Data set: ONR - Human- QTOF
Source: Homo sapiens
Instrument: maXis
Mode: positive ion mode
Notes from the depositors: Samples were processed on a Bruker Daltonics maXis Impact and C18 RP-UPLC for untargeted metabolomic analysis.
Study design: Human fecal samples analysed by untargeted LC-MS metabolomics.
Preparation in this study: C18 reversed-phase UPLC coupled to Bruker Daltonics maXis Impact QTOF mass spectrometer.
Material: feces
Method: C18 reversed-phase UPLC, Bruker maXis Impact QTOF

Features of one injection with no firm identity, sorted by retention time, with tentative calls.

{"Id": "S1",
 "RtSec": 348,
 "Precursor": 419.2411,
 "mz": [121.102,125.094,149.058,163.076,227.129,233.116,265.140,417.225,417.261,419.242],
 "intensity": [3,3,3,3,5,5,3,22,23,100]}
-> Best ion formula, uncertain: C24H35O6+. A better scan would help confirm this.

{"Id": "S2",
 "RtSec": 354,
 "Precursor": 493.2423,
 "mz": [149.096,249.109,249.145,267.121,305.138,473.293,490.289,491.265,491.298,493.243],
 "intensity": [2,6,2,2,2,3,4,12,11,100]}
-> Best ion formula, uncertain: C24H38NaO9+. A better scan would help confirm this.

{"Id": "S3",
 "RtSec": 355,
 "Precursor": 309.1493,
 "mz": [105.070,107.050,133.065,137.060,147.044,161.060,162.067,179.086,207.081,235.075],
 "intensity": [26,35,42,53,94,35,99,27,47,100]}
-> Best ion formula, uncertain: C20H21O3+. Estimated probability 0.81.
Fragment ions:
- 105.070 C8H9+
- 107.050 C7H7O+
- 133.065 C9H9O+
- 137.060 C8H9O2+
- 147.044 C9H7O2+
- 161.060 C10H9O2+
- 179.086 C14H11+
- 207.081 C15H11O+
- 235.075 C16H11O2+ loss of C4H10O

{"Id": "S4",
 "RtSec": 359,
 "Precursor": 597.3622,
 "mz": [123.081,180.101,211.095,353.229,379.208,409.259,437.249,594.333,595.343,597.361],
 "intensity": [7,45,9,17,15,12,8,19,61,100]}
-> Best ion formula, uncertain: C33H49N4O6+. A better scan would help confirm this. Estimated probability 0.76.
Fragment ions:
- 123.081 C8H11O+
- 180.101 C10H14NO2+
- 353.229 C20H33O5+
- 379.208 C21H31O6+
- 437.249 C31H33O2+
- 597.361 C33H49N4O6+ precursor

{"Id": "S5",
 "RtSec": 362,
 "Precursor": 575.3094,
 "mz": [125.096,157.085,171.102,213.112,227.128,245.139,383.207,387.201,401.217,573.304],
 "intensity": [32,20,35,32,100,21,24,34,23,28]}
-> Best ion formula, uncertain: C28H47O12+.
Fragment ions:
- 125.096 C8H13O+
- 157.085 C8H13O3+
- 171.102 C9H15O3+
- 213.112 C11H17O4+
- 227.128 C12H19O4+
- 245.139 C12H21O5+
- 383.207 C20H31O7+
- 387.201 C19H31O8+
- 401.217 C20H33O8+

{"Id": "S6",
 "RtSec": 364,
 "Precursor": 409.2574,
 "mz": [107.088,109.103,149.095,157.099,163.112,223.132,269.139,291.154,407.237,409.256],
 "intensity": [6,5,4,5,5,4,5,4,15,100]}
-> Best ion formula, uncertain: C21H38NaO6+. A better scan would help confirm this. Estimated probability 0.71.
Fragment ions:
- 109.103 C8H13+
- 163.112 C11H15O+
- 291.154 C15H24NaO4+
- 409.256 C21H38NaO6+ precursor

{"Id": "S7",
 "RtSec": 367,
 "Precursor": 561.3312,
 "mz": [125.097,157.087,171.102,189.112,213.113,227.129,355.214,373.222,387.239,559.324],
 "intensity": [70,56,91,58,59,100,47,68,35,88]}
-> Best ion formula, uncertain: C28H49O11+.
Fragment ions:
- 125.097 C8H13O+
- 157.087 C8H13O3+
- 171.102 C9H15O3+
- 189.112 C9H17O4+
- 213.113 C11H17O4+
- 227.129 C12H19O4+
- 355.214 C19H31O6+
- 373.222 C19H33O7+
- 387.239 C20H35O7+

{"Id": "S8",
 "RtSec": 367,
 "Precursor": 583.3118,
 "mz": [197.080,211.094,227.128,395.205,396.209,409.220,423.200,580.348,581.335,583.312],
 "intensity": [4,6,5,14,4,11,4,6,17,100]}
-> Best ion formula, uncertain: C28H48NaO11+. A better scan would help confirm this. Estimated probability 0.88.
Fragment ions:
- 211.094 C9H16NaO4+
- 227.128 C12H19O4+
- 423.200 C20H32NaO8+
- 583.312 C28H48NaO11+ precursor

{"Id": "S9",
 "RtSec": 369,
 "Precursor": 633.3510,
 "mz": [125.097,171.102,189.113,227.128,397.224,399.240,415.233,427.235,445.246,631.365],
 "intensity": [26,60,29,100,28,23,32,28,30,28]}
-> Best ion formula, uncertain: C31H53O13+.
Fragment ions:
- 125.097 C8H13O+
- 171.102 C9H15O3+
- 189.113 C9H17O4+
- 227.128 C12H19O4+
- 397.224 C21H33O7+
- 399.240 C21H35O7+
- 415.233 C21H35O8+
- 427.235 C22H35O8+
- 445.246 C22H37O9+

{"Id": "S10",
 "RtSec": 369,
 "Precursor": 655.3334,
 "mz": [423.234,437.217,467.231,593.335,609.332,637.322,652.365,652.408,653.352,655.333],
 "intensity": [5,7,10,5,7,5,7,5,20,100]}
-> Best ion formula, uncertain: C31H52NaO13+. Estimated probability 0.56.
Fragment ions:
- 467.231 C24H35O9+
- 593.335 C30H50NaO10+ loss of CH2O3
- 609.332 C30H50NaO11+ loss of CH2O2
- 637.322 C31H50NaO12+ loss of H2O
- 655.333 C31H52NaO13+ precursor

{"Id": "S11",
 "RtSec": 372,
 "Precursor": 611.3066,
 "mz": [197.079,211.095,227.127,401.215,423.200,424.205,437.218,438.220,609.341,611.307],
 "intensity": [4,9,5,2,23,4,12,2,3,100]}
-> Best ion formula, uncertain: C29H48NaO12+.

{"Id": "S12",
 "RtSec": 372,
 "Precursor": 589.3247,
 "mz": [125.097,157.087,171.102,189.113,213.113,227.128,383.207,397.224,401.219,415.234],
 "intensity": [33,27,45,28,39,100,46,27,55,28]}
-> Best ion formula, uncertain: C29H49O12+.
Fragment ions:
- 125.097 C8H13O+
- 157.087 C8H13O3+
- 171.102 C9H15O3+
- 189.113 C9H17O4+
- 213.113 C11H17O4+
- 227.128 C12H19O4+
- 383.207 C20H31O7+
- 397.224 C21H33O7+
- 401.219 C20H33O8+
- 415.234 C21H35O8+

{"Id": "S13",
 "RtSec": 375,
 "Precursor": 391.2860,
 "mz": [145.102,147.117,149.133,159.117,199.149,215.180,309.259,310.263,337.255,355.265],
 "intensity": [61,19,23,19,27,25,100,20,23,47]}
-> [M+H]+ of C24H38O4; best candidate, uncertain: 12-Ketolithocholic acid, CC(CCC(=O)O)C1CCC2C3CCC4CC(O)CCC4(C)C3CC(=O)C12C. Estimated probability 0.56.
Chance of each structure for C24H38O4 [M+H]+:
- 12-Ketolithocholic acid, CC(CCC(=O)O)C1CCC2C3CCC4CC(O)CCC4(C)C3CC(=O)C12C 56%
- CC(CC(O)C(=O)O)C1CCC2C3CCC4CCCCC4(C)C3CC(=O)C12C 5%
- 7beta-Hydroxy-12-oxo-5beta-cholan-24-oic Acid, CC(CCC(=O)O)C1CCC2C3C(O)CC4CCCCC4(C)C3CC(=O)C12C 4%
- none of these 35%
Fragment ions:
- 145.102 C11H13+
- 147.117 C11H15+
- 149.133 C11H17+
- 159.117 C12H15+
- 199.149 C15H19+
- 215.180 C16H23+
- 309.259 C23H33+ loss of CH6O4
- 337.255 C24H33O+ loss of 3 H2O
- 355.265 C24H35O2+ loss of 2 H2O

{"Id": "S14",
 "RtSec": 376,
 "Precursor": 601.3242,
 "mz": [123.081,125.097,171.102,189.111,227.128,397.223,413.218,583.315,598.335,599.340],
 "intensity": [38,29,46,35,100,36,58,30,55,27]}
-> Best ion formula, uncertain: C30H49O12+. Estimated probability 0.58.
Fragment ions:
- 123.081 C8H11O+
- 125.097 C8H13O+
- 171.102 C9H15O3+
- 189.111 C9H17O4+
- 227.128 C12H19O4+
- 397.223 C21H33O7+
- 413.218 C21H33O8+
- 583.315 C30H47O11+ loss of H2O

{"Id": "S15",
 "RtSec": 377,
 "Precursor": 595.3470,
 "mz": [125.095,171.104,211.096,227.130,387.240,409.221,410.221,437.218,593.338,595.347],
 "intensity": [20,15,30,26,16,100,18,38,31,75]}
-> Best ion formula, uncertain: C30H52NaO10+.
Fragment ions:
- 227.130 C12H19O4+
- 387.240 C20H35O7+
- 437.218 C21H34NaO8+
- 595.347 C30H52NaO10+ precursor

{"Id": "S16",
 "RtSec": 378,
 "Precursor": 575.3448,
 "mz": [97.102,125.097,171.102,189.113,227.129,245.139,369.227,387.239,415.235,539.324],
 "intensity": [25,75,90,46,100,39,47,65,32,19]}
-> Best ion formula, uncertain: C29H51O11+.
Fragment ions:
- 97.102 C7H13+
- 125.097 C8H13O+
- 171.102 C9H15O3+
- 189.113 C9H17O4+
- 227.129 C12H19O4+
- 245.139 C12H21O5+
- 369.227 C20H33O6+
- 387.239 C20H35O7+
- 415.235 C21H35O8+
- 539.324 C29H47O9+ loss of 2 H2O

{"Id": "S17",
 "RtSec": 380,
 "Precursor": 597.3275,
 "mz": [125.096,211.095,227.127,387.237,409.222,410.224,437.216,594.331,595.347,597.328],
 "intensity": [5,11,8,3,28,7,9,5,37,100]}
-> Ion formula C29H50NaO11+; adduct and structure open. Estimated probability 0.98.
Fragment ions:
- 125.096 C8H13O+
- 437.216 C21H34NaO8+
- 597.328 C29H50NaO11+ precursor

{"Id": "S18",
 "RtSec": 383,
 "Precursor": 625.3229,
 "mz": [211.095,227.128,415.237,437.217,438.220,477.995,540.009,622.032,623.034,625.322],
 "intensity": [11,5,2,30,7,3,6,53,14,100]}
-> Best ion formula, uncertain: C30H50NaO12+. A better scan would help confirm this.

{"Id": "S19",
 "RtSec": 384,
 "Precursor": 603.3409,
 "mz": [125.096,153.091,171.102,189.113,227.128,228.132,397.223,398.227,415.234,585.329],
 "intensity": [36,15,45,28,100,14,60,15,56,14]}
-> Best ion formula, uncertain: C30H51O12+.
Fragment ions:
- 125.096 C8H13O+
- 153.091 C9H13O2+
- 171.102 C9H15O3+
- 189.113 C9H17O4+
- 227.128 C12H19O4+
- 397.223 C21H33O7+
- 415.234 C21H35O8+
- 585.329 C30H49O11+ loss of H2O

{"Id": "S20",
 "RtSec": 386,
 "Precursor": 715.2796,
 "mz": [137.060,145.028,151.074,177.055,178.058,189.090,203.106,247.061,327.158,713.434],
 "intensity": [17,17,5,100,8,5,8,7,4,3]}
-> Best ion formula, uncertain: C40H43O12+. A better scan would help confirm this. Estimated probability 0.62.
Chance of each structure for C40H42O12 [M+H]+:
- COc1cc(C=CC(=O)OCC(Cc2ccc(O)c(OC)c2)C(COC(=O)C=Cc2ccc(O)c(OC)c2)Cc2ccc(O)c(OC)c2)ccc1O 38%
- none of these 62%
Fragment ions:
- 137.060 C8H9O2+
- 145.028 C9H5O2+
- 151.074 C9H11O2+
- 177.055 C10H9O3+
- 189.090 C12H13O2+
- 203.106 C13H15O2+
- 247.061 C13H11O5+
- 327.158 C20H23O4+

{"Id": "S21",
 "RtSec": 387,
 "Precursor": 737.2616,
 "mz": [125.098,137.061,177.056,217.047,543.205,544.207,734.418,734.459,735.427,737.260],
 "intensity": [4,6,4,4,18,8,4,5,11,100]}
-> C40H42NaO12+; most likely C40H42O12 as [M+Na]+. No structure assigned. A better scan would help confirm this. Estimated probability 0.82.
Chance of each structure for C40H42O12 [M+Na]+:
- COc1cc(C=CC(=O)OCC(Cc2ccc(O)c(OC)c2)C(COC(=O)C=Cc2ccc(O)c(OC)c2)Cc2ccc(O)c(OC)c2)ccc1O 34%
- COc1ccc(C=CC(=O)OCC(Cc2ccc(O)c(OC)c2)C(COC(=O)C=Cc2ccc(O)c(OC)c2)Cc2ccc(O)c(OC)c2)cc1O 14%
- none of these 52%
Fragment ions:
- 125.098 C8H13O+
- 137.061 C8H9O2+
- 177.056 C10H9O3+
- 737.260 C40H42NaO12+ precursor

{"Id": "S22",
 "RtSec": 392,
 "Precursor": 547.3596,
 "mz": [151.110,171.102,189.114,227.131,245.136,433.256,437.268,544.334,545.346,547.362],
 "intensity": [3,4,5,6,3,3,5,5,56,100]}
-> Best ion formula, uncertain: C30H52NaO7+. A better scan would help confirm this.

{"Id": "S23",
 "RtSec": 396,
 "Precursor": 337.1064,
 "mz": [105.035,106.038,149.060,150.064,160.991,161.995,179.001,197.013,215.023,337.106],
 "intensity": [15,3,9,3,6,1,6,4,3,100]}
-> Likely Diethylene glycol dibenzoate, O=C(OCCOCCOC(=O)c1ccccc1)c1ccccc1 (C18H18O5, [M+Na]+).

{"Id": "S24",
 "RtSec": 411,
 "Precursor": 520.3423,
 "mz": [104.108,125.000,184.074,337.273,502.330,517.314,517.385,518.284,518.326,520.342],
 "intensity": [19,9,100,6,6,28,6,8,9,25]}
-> A weak lead: LPC 18:2, C26H50NO7P, [M+H]+. Estimated probability 0.56.
Fragment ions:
- 104.108 C5H14NO+
- 125.000 C2H6O4P+
- 337.273 C21H37O3+
- 502.330 C26H49NO6P+ loss of H2O
- 520.342 C26H51NO7P+ precursor

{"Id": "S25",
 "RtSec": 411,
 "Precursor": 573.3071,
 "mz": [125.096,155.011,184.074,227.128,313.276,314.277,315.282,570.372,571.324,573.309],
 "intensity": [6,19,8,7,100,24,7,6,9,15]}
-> Likely the lipid LPI 16:0 (C25H49O12P, [M+H]+). Estimated probability 0.84.
Fragment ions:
- 125.096 C8H13O+
- 227.128 C12H19O4+
- 313.276 C19H37O3+
- 573.309 C25H50O12P+ precursor

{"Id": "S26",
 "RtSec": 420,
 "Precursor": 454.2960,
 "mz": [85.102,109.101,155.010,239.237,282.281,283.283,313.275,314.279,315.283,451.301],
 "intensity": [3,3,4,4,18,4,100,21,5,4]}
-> Likely the lipid LPE 16:0 (C21H44NO7P, [M+H]+). Estimated probability 0.83.
Fragment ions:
- 282.281 C18H36NO+
- 313.275 C19H37O3+

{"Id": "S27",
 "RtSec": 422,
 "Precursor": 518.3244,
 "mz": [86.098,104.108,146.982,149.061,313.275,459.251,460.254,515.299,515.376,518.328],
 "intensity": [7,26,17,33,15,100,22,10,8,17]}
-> Likely the lipid LPC 16:0 (C24H50NO7P, [M+Na]+). Estimated probability 0.80.
Fragment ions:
- 86.098 C5H12N+
- 104.108 C5H14NO+
- 146.982 C2H5NaO4P+
- 149.061 C9H9O2+
- 313.275 C19H37O3+
- 459.251 C21H41NaO7P+ loss of C3H9N
- 518.328 C24H50NNaO7P+ precursor

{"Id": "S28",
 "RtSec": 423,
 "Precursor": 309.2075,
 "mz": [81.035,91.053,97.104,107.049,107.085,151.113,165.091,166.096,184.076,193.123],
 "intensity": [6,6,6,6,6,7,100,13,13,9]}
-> Best ion formula, uncertain: C18H29O4+. A better scan would help confirm this. Estimated probability 0.81.
Fragment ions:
- 81.035 C5H5O+
- 91.053 C7H7+
- 107.049 C7H7O+
- 107.085 C8H11+
- 151.113 C10H15O+
- 165.091 C10H13O2+
- 193.123 C12H17O2+

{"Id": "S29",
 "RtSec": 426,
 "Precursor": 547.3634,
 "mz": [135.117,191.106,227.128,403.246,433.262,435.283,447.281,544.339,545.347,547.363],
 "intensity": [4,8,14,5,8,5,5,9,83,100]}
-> Best ion formula, uncertain: C30H52NaO7+. A better scan would help confirm this.

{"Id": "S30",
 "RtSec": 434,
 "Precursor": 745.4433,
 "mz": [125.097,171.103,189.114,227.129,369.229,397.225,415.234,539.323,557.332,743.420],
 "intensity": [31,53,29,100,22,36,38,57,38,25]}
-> Best ion formula, uncertain: C38H65O14+. Estimated probability 0.50.
Fragment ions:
- 125.097 C8H13O+
- 171.103 C9H15O3+
- 189.114 C9H17O4+
- 227.129 C12H19O4+
- 369.229 C20H33O6+
- 397.225 C21H33O7+
- 415.234 C21H35O8+
- 539.323 C29H47O9+
- 557.332 C29H49O10+

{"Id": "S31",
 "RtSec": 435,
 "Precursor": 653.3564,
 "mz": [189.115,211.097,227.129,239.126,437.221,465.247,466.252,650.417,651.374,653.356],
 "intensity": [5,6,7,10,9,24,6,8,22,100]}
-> Best ion formula, uncertain: C32H54NaO12+. This ion alone may not settle the call. Estimated probability 0.73.
Fragment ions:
- 211.097 C11H15O4+
- 227.129 C12H19O4+
- 437.221 C23H33O8+
- 653.356 C32H54NaO12+ precursor

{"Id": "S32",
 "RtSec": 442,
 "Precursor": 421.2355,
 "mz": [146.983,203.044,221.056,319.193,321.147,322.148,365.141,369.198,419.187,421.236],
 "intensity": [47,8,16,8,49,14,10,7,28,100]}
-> [M+Na]+ of C18H39O7P; best candidate, uncertain: Tri(butoxyethyl)phosphate, CCCCOCCOP(=O)(OCCOCCCC)OCCOCCCC. Estimated probability 0.56.
Chance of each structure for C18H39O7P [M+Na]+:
- Tri(butoxyethyl)phosphate, CCCCOCCOP(=O)(OCCOCCCC)OCCOCCCC 61%
- none of these 39%
Fragment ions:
- 203.044 C6H13NaO4P+
- 321.147 C12H27NaO6P+
- 421.236 C18H39NaO7P+ precursor

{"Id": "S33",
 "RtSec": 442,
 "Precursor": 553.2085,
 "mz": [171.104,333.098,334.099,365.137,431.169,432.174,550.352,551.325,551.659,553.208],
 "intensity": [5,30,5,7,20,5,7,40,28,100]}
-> Best ion formula, uncertain: C28H34NaO10+. A better scan would help confirm this.

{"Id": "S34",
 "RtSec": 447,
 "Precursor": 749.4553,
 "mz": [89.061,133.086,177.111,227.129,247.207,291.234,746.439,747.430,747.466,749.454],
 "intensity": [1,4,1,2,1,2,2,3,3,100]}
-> Best ion formula, uncertain: C41H65O12+. A better scan would help confirm this. Estimated probability 0.76.
Fragment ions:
- 227.129 C12H19O4+
- 247.207 C17H27O+
- 291.234 C19H31O2+
- 749.454 C41H65O12+ precursor
